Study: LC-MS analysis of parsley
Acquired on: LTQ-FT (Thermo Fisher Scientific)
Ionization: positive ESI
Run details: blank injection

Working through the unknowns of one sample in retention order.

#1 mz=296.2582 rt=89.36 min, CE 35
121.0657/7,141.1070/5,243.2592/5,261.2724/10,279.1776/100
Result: Ion formula probably C18H34NO2+. Some main peaks are unassigned, so the spectrum may be mixed.

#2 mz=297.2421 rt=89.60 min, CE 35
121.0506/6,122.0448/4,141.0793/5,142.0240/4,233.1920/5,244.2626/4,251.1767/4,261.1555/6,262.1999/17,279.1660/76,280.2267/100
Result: Ion formula probably C18H33O3+. This scan alone may not settle the call. Some main peaks are unassigned, so the spectrum may be mixed.

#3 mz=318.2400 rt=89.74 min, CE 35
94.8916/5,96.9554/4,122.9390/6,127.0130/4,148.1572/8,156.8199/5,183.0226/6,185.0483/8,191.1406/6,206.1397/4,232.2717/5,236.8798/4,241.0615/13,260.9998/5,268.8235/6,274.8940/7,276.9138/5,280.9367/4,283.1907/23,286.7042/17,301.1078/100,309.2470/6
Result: Ion formula probably C18H33NNaO2+. Another ion of the same compound would help confirm this. Some main peaks are unassigned, so the spectrum may be mixed.

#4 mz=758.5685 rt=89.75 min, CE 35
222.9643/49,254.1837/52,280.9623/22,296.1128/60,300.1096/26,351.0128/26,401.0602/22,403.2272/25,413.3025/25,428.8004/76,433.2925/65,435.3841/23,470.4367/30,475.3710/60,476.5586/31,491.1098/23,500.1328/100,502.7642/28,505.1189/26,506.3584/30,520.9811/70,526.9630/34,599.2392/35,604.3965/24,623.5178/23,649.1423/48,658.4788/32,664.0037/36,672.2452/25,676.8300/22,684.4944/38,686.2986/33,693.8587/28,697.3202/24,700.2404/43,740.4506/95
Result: Ion formula probably C42H81NO8P+. Some main peaks are unassigned, so the spectrum may be mixed.

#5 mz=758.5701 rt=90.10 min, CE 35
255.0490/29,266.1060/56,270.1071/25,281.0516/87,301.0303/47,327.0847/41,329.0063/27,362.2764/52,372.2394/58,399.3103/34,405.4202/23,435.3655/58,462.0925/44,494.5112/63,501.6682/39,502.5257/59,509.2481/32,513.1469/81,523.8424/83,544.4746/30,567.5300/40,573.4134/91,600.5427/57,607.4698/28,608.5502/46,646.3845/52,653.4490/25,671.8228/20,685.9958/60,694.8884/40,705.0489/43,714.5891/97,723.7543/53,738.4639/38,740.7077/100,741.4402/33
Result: Ion formula probably C42H81NO8P+.

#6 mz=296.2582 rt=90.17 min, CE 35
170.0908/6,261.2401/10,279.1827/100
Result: Ion formula probably C18H34NO2+. Some main peaks are unassigned, so the spectrum may be mixed.

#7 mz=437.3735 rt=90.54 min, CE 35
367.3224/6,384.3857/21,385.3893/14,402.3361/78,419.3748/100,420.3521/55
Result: Ion formula probably C26H49N2O3+. Some main peaks are unassigned, so the spectrum may be mixed.

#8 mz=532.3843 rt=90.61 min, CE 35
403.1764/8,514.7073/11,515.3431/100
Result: Ranked ion formulas (unconfirmed): C28H54NO8+ (52% of fragment height). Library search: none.
